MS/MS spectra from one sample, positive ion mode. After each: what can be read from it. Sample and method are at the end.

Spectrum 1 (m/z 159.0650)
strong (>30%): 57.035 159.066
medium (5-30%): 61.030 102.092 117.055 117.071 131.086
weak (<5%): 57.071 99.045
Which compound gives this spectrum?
Low-mass fragments fit 117.055 C5H9O3+. Formula: undetermined. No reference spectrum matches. RT 1.3 min.

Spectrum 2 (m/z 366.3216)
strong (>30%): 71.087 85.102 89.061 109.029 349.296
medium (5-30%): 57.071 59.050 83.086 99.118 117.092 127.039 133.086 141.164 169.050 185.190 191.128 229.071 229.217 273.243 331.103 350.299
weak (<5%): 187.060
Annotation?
Low-mass fragments fit 141.164 C10H21+, 117.092 C6H13O2+, 109.029 C6H5O2+, 99.118 C7H15+, 89.061 C4H9O2+, 85.102 C6H13+, 83.086 C6H11+, 71.087 C5H11+, 59.050 C3H7O+, 57.071 C4H9+. Often a marker: 89.061 (polyethylene glycol unit); isomers are possible. Formula: undetermined. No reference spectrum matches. RT 1.3 min.

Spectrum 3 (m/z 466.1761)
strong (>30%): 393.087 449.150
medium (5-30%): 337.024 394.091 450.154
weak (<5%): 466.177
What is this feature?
Formula: undetermined. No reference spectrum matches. RT 1.3 min.

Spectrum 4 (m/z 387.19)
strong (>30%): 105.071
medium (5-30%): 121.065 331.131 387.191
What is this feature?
Low-mass fragments fit 121.065 C8H9O+, 105.071 C8H9+. Formula: undetermined. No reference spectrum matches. RT 1.3 min.

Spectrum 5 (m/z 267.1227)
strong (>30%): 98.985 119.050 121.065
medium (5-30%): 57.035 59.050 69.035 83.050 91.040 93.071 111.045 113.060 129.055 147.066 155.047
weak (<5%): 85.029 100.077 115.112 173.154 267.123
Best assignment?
Low-mass fragments fit 129.055 C6H9O3+, 121.065 C8H9O+, 113.060 C6H9O2+, 111.045 C6H7O2+, 93.071 C7H9+, 91.040 C3H7O3+, 83.050 C5H7O+, 69.035 C4H5O+, 59.050 C3H7O+. Formula: undetermined. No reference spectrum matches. RT 1.3 min.

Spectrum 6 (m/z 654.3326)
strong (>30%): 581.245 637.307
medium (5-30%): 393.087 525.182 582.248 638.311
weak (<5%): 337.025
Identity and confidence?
Formula: undetermined. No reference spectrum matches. RT 1.3 min.

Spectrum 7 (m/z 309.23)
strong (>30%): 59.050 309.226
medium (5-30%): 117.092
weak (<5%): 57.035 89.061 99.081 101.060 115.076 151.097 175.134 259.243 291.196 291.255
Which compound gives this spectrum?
Low-mass fragments fit 117.092 C6H13O2+, 101.060 C5H9O2+, 89.061 C4H9O2+. Formula: undetermined. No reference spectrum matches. RT 1.3 min.

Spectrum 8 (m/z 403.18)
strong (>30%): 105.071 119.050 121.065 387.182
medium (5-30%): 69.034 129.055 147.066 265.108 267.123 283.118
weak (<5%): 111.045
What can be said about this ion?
Low-mass fragments fit 121.065 C8H9O+, 105.071 C8H9+, 69.034 C4H5O+. Formula: undetermined. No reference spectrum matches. RT 1.3 min.

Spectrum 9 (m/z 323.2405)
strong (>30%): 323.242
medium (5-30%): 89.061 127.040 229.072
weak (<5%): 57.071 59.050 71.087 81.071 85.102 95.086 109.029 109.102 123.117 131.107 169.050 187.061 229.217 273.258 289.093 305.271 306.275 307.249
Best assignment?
Low-mass fragments fit 123.117 C9H15+, 109.102 C8H13+, 109.029 C6H5O2+, 95.086 C7H11+, 89.061 C4H9O2+, 85.102 C6H13+, 81.071 C6H9+, 71.087 C5H11+. Often a marker: 89.061 (polyethylene glycol unit); isomers are possible. Formula: undetermined. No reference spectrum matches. RT 1.3 min.

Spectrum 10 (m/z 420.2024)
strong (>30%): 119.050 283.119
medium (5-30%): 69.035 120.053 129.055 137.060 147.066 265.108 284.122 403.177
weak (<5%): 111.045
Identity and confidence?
Low-mass fragments fit 129.055 C6H9O3+, 69.035 C4H5O+. Formula: undetermined. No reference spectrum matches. RT 1.3 min.

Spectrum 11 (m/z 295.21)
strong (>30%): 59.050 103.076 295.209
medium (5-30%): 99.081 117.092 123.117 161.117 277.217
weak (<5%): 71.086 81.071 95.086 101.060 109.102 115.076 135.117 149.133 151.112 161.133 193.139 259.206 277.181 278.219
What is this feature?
Low-mass fragments fit 161.133 C12H17+, 151.112 C10H15O+, 149.133 C11H17+, 135.117 C10H15+, 123.117 C9H15+, 109.102 C8H13+, 99.081 C6H11O+, 95.086 C7H11+, 81.071 C6H9+, 71.086 C5H11+. Formula: undetermined. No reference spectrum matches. RT 1.3 min.

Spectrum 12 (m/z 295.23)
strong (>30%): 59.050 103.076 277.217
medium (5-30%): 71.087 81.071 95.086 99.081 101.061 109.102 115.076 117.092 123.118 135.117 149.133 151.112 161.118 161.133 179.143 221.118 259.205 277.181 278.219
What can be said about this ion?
Low-mass fragments fit 95.086 C7H11+, 81.071 C6H9+, 71.087 C5H11+. Formula: undetermined. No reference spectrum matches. RT 1.3 min.

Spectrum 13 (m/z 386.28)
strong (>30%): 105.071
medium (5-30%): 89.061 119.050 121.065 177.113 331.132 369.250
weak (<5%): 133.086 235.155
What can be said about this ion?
Low-mass fragments fit 121.065 C8H9O+, 105.071 C8H9+, 89.061 C4H9O2+. Formula: undetermined. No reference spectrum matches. RT 1.4 min.

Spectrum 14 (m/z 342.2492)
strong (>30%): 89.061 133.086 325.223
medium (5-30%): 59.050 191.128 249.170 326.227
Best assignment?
Low-mass fragments fit 133.086 C6H13O3+, 89.061 C4H9O2+. Often a marker: 133.086 (polyethylene glycol unit), 89.061 (polyethylene glycol unit); isomers are possible. Formula: undetermined. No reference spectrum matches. RT 1.4 min.

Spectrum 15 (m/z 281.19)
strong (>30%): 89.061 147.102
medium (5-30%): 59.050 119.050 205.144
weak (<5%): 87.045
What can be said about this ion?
Low-mass fragments fit 89.061 C4H9O2+. Often a marker: 89.061 (polyethylene glycol unit); isomers are possible. Formula: undetermined. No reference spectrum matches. RT 1.4 min.

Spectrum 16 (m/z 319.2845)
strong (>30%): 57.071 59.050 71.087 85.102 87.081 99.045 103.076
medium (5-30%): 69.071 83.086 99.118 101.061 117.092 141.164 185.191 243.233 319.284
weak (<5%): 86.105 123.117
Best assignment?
Low-mass fragments fit 141.164 C10H21+, 117.092 C6H13O2+, 103.076 C5H11O2+, 101.061 C5H9O2+, 99.118 C7H15+, 99.045 C5H7O2+, 87.081 C5H11O+, 85.102 C6H13+, 83.086 C6H11+, 71.087 C5H11+, 69.071 C5H9+. Formula: undetermined. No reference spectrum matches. RT 1.4 min.

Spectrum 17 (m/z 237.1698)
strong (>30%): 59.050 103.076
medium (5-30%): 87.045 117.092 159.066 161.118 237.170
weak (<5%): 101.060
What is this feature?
Low-mass fragments fit 161.118 C8H17O3+, 117.092 C6H13O2+, 103.076 C5H11O2+. Formula: undetermined. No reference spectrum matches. RT 1.4 min.

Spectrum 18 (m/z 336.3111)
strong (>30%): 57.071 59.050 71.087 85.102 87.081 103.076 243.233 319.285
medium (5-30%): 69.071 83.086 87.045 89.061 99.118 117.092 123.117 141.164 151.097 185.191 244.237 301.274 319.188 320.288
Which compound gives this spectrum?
Low-mass fragments fit 123.117 C9H15+, 117.092 C6H13O2+, 103.076 C5H11O2+, 99.118 C7H15+, 89.061 C4H9O2+, 87.081 C5H11O+, 87.045 C4H7O2+, 85.102 C6H13+, 83.086 C6H11+, 71.087 C5H11+, 69.071 C5H9+. Formula: undetermined. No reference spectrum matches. RT 1.4 min.

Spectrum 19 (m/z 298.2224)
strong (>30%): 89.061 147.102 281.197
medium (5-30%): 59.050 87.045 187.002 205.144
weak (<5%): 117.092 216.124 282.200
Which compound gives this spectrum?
Low-mass fragments fit 89.061 C4H9O2+, 87.045 C4H7O2+, 59.050 C3H7O+. Often a marker: 89.061 (polyethylene glycol unit); isomers are possible. Formula: undetermined. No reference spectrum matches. RT 1.4 min.

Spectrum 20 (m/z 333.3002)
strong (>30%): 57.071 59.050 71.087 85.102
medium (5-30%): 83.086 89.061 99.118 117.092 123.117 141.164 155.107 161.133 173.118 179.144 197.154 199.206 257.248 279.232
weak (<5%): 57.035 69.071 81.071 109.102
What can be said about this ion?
Low-mass fragments fit 141.164 C10H21+, 123.117 C9H15+, 117.092 C6H13O2+, 99.118 C7H15+, 89.061 C4H9O2+, 85.102 C6H13+, 83.086 C6H11+, 71.087 C5H11+, 59.050 C3H7O+. Formula: undetermined. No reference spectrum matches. RT 1.4 min.

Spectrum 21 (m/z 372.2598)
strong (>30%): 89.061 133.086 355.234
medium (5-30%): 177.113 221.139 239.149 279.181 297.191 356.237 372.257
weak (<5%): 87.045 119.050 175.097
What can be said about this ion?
Low-mass fragments fit 89.061 C4H9O2+. Often a marker: 89.061 (polyethylene glycol unit); isomers are possible. Formula: undetermined. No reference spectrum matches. RT 1.4 min.

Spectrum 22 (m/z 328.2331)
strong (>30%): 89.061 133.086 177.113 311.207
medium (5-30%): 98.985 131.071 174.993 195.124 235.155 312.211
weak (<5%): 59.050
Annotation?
Low-mass fragments fit 89.061 C4H9O2+. Often a marker: 89.061 (polyethylene glycol unit); isomers are possible. Formula: undetermined. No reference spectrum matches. RT 1.4 min.

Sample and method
Organism or sample type: Avena barbata
MS platform: Q Exactive
Preparation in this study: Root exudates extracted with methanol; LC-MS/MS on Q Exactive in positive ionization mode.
This injection: material: root exudate; extract: methanol; method: positive mode, MS/MS, Q Exactive; setting: hydroponic culture; time: 6 weeks
Dataset: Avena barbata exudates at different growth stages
Keywords: Plant exudates, LCMS, Avena
Repository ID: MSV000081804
